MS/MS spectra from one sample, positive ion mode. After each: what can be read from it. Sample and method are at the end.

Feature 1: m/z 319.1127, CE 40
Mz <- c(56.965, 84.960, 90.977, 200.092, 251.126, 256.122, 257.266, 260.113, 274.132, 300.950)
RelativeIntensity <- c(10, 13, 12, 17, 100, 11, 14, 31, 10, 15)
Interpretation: Formula candidates: C12H19N2O8+, score 0.20. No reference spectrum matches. The spectrum may be mixed. Eluted at 417 s.

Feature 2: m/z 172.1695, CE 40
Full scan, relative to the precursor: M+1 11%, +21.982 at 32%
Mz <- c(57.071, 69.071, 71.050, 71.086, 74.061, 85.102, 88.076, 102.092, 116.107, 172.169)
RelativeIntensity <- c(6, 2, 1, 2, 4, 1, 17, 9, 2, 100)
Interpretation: [M+H]+ of C10H21NO, probably Decanamide, CCCCCCCCCC(N)=O. Likely class: Fatty Acyls. Eluted at 417 s.
Peak formulas, by exact mass: 172.169 C10H22NO+ precursor; 116.107 C6H14NO+ from *CCCCCC(N)=O; 102.092 C5H12NO+ from *CCCCC(N)=O; 88.076 C4H10NO+ from *CCCC(N)=O; 85.102 C6H13+ from *CCCCCC; 74.061 C3H8NO+ (loss of C7H14); 71.086 C5H11+ from *CCCCC; 71.050 C4H7O+; 69.071 C5H9+; 57.071 C4H9+ from *CCCC
Structure candidates for C10H21NO [M+H]+, most likely first: Decanamide, CCCCCCCCCC(N)=O, p=0.74; something else, p=0.26

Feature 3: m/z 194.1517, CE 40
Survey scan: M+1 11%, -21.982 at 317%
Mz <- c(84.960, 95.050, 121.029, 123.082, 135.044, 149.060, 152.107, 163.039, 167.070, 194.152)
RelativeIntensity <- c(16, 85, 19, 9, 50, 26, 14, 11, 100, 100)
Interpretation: Composition C10H21NNaO+; not identified further. This ion alone may not settle the call. Eluted at 417 s.

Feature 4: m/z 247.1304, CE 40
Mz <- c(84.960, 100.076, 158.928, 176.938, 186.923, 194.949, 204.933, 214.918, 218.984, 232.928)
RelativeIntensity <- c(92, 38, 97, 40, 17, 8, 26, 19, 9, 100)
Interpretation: Low-mass fragments fit 100.076 C5H10NO+. No confident formula. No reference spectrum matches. The spectrum may be mixed. Eluted at 417 s.

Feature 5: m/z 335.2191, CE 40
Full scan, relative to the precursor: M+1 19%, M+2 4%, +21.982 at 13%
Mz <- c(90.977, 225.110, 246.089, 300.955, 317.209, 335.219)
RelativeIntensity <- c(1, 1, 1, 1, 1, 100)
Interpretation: Best ion formula, uncertain: C18H32NaO4+. Eluted at 418 s.

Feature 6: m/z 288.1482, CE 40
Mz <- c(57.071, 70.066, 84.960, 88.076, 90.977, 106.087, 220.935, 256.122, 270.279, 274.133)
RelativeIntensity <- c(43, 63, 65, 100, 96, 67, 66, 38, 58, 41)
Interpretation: Neutral losses: CH4O to 256.122. Low-mass fragments fit 106.087 C4H12NO2+, 88.076 C4H10NO+, 70.066 C4H8N+, 57.071 C4H9+. No confident formula. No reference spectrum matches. The spectrum may be mixed. Eluted at 418 s.

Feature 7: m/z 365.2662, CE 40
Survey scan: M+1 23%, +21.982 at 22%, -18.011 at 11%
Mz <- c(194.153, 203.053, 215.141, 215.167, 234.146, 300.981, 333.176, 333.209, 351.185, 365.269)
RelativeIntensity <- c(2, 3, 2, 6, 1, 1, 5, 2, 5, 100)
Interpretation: No confident formula. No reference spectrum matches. Eluted at 418 s.

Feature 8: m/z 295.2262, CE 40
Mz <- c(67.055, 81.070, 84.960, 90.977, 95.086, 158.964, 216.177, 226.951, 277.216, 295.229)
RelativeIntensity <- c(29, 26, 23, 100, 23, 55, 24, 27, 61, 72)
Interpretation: C18H31O3+; most likely C18H30O3 as [M+H]+. No structure assigned. The spectrum may be mixed. Eluted at 418 s.
Peak formulas, by exact mass: 295.229 C18H31O3+ precursor; 277.216 C18H29O2+ (loss of H2O); 95.086 C7H11+; 81.070 C6H9+; 67.055 C5H7+

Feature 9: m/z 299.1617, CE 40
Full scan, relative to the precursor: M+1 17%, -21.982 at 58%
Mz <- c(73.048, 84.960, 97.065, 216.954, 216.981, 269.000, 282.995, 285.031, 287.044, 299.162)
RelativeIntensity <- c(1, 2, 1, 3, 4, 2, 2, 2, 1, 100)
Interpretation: Composition C17H24NaO3+; not identified further. This ion alone may not settle the call. Eluted at 419 s.

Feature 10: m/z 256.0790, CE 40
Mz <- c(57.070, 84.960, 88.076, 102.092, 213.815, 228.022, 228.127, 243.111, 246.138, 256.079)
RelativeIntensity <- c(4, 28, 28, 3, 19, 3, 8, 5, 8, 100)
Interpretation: Low-mass fragments fit 102.092 C5H12NO+, 88.076 C4H10NO+, 57.070 C4H9+. No confident formula. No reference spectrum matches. The spectrum may be mixed. Eluted at 419 s.

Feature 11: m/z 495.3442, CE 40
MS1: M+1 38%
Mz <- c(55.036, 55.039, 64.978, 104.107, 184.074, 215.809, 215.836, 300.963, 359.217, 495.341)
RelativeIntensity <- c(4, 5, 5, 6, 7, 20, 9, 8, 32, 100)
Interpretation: Low-mass fragments fit 104.107 C5H14NO+. No confident formula. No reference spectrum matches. Eluted at 419 s.

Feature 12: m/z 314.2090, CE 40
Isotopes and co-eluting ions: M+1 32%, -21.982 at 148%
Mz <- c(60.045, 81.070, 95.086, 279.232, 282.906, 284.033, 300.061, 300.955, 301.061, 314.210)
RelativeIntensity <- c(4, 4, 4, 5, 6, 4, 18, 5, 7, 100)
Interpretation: Best ion formula, uncertain: C15H28N3O4+. The call may need more than this one scan. Eluted at 419 s.

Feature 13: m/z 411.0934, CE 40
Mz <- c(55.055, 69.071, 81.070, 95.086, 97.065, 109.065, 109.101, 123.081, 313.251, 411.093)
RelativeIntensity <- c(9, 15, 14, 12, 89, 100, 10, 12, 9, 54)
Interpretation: Low-mass fragments fit 109.101 C8H13+, 109.065 C7H9O+, 97.065 C6H9O+, 95.086 C7H11+, 81.070 C6H9+, 69.071 C5H9+, 55.055 C4H7+. Formula candidates: C18H19O11+, score 0.35; C19H23O6S2+, score 0.12. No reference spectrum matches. The spectrum may be mixed. Eluted at 419 s.

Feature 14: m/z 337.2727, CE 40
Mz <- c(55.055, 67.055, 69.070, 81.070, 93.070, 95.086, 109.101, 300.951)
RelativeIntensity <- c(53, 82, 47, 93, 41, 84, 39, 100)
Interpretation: Composition C21H37O3+; not identified further. The spectrum may be mixed. Eluted at 420 s.
Peak formulas, by exact mass: 109.101 C8H13+; 95.086 C7H11+; 93.070 C7H9+; 81.070 C6H9+; 69.070 C5H9+; 67.055 C5H7+; 55.055 C4H7+

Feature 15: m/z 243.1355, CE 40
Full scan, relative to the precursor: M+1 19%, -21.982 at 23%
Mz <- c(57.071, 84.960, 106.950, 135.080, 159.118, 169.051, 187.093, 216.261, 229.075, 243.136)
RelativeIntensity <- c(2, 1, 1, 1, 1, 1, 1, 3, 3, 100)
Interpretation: Low-mass fragments fit 159.118 C12H15+, 57.071 C4H9+. No confident formula. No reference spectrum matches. Eluted at 420 s.

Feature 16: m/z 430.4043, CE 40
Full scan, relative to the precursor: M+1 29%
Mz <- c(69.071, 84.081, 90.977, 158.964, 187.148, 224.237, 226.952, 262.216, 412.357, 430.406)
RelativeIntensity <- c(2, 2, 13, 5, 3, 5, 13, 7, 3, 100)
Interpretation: Low-mass fragments fit 84.081 C5H10N+, 69.071 C5H9+. No confident formula. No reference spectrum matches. Eluted at 420 s.

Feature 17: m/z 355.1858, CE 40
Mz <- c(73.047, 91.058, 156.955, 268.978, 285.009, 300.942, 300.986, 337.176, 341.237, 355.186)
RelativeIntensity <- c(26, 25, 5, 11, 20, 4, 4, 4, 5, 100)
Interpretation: Reads as calcium adduct ion (CaC17H33NO2S+). The spectrum may be mixed. Eluted at 421 s.

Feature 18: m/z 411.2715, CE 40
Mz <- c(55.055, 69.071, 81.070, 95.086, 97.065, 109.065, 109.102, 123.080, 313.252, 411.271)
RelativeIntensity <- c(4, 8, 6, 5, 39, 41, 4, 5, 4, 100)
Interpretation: Low-mass fragments fit 109.102 C8H13+, 109.065 C7H9O+, 97.065 C6H9O+, 95.086 C7H11+, 81.070 C6H9+, 69.071 C5H9+, 55.055 C4H7+. Formula candidates: C21H40NaO6+, score 0.12. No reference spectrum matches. The spectrum may be mixed. Eluted at 421 s.

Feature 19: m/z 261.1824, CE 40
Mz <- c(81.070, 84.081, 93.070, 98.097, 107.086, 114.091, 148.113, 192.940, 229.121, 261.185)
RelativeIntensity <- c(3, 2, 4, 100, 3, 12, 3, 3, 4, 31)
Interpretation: Low-mass fragments fit 98.097 C6H12N+. No confident formula. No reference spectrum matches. The spectrum may be mixed. Eluted at 421 s.

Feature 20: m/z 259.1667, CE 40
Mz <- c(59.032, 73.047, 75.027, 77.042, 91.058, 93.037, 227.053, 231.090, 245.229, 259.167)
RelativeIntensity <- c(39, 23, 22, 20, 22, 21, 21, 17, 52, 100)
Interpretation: Best ion formula, uncertain: C15H24NaO2+. This ion alone may not settle the call. Some main peaks are unassigned, so the spectrum may be mixed. The spectrum may be mixed. Eluted at 422 s.

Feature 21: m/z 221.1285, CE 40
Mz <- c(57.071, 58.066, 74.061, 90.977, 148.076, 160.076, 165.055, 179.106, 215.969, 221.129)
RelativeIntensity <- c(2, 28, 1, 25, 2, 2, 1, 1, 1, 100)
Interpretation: Tentatively O=c1cccc2n1CC1CC2CN(CO)C1 (C12H16N2O2, [M+H]+). The spectrum may be mixed. Eluted at 422 s.
Peak formulas, by exact mass: 221.129 C12H17N2O2+ precursor; 179.106 C11H15O2+ (loss of CH2N2); 160.076 C10H10NO+ (loss of C2H7NO); 148.076 C9H10NO+ (loss of C3H7NO); 74.061 C3H8NO+; 58.066 C3H8N+; 57.071 C4H9+
Structure candidates for C12H16N2O2 [M+H]+, most likely first: O=c1cccc2n1CC1CC2CN(CO)C1, p=0.51; CN1CC2CC(C1)C(O)n1c2cccc1=O, p=0.06; something else, p=0.43

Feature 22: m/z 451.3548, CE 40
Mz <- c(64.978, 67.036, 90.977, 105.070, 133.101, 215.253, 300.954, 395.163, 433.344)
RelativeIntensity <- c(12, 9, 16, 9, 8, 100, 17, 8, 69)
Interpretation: Low-mass fragments fit 133.101 C10H13+, 105.070 C8H9+. No confident formula. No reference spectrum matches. The spectrum may be mixed. Eluted at 422 s.

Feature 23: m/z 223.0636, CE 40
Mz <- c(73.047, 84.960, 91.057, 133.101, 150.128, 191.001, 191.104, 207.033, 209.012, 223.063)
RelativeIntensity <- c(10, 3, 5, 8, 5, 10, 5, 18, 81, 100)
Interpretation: No confident formula. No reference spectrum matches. Eluted at 422 s.

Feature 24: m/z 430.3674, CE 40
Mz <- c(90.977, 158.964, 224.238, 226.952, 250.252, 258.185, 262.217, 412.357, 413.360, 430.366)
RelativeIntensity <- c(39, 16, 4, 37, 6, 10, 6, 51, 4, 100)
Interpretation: Neutral losses: H2O to 412.357. No confident formula. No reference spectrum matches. The spectrum may be mixed. Eluted at 422 s.

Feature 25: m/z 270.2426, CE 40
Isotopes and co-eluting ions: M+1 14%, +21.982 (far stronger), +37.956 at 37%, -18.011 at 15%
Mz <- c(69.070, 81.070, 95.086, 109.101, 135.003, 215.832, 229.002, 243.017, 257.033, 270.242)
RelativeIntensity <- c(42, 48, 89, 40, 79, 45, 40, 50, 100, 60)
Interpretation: Composition C16H32NO2+; not identified further. Eluted at 423 s.
Peak formulas, by exact mass: 270.242 C16H32NO2+ precursor; 109.101 C8H13+; 95.086 C7H11+; 81.070 C6H9+; 69.070 C5H9+

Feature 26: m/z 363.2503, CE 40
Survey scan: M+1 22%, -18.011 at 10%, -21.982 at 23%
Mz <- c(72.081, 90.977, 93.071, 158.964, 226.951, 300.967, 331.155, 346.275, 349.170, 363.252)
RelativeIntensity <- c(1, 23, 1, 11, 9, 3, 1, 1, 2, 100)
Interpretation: Composition C20H36NaO4+; not identified further. This ion alone may not settle the call. Eluted at 423 s.

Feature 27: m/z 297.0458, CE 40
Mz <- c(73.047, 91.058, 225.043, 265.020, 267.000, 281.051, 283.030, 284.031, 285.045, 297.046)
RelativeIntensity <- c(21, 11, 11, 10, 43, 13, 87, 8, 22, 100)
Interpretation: Formula candidates: C12H14N2O3PS+, score 0.56; C10H17O6S2+, score 0.23; C13H14ClN2O2S+, score 0.21. If right, neutral C12H13N2O3PS, [M+H]+. Assuming C12H14N2O3PS+: peaks explained: 283.030 C11H12N2O3PS+, 267.000 C10H8N2O3PS+, 225.043 C9H10N2O3P+. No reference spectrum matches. The spectrum may be mixed. Eluted at 423 s.

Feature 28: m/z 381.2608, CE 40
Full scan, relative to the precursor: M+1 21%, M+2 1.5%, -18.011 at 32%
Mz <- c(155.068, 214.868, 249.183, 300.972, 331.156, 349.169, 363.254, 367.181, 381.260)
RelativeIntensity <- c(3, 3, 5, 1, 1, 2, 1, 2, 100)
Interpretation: Composition C20H38NaO5+; not identified further. A better scan would help confirm this. Eluted at 424 s.

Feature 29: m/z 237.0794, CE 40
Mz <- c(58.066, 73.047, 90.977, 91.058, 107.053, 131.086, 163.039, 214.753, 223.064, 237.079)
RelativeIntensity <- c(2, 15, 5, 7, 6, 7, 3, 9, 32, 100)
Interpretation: Reads as siloxane background ion. The spectrum may be mixed. Eluted at 424 s.

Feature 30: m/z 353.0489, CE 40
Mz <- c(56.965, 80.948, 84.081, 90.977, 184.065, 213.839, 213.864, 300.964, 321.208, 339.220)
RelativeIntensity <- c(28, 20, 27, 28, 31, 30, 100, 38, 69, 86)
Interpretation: Low-mass fragments fit 84.081 C5H10N+. No confident formula. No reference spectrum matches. The spectrum may be mixed. Eluted at 424 s.

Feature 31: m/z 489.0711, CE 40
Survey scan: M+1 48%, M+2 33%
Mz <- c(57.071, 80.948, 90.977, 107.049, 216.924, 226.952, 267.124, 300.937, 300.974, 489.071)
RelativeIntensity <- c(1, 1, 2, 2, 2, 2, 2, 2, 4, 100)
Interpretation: Reads as inorganic or metal-containing ion. A better scan would help confirm this. Eluted at 424 s.

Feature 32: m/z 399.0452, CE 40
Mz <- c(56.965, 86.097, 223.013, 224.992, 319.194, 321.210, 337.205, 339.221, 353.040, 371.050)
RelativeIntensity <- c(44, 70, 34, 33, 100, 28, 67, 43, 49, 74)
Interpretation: Neutral losses: CO to 371.050, CH2O2 to 353.040, C6H8O6 to 223.013. Low-mass fragments fit 86.097 C5H12N+. No confident formula. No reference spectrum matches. The spectrum may be mixed. Eluted at 424 s.

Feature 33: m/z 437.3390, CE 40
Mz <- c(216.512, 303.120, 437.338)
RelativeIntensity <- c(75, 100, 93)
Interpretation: Composition C28H46NaO2+; not identified further. This ion alone may not settle the call. The spectrum may be mixed. Eluted at 424 s.

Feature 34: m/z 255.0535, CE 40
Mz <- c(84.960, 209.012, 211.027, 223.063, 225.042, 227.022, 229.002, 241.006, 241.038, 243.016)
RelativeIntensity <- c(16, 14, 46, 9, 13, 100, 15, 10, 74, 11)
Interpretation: Neutral losses: C2H4 to 227.022. Formula candidates: C8H15O7S+, score 0.70; C10H12N2O4P+, score 0.13. Assuming C8H15O7S+: fragments: 241.038 C7H13O7S+, 227.022 C6H11O7S+, 225.042 C7H13O6S+, 211.027 C6H11O6S+, 209.012 C6H9O6S+. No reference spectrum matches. The spectrum may be mixed. Eluted at 424 s.

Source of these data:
Organism or sample type: Triticum aestivum
Acquired on: Thermo Q Exactive HF-X Orbitrap
Extract: 80% methanol
Method: positive polarity, C18
Material: grain
Strain: Zhengmai 7698
Sample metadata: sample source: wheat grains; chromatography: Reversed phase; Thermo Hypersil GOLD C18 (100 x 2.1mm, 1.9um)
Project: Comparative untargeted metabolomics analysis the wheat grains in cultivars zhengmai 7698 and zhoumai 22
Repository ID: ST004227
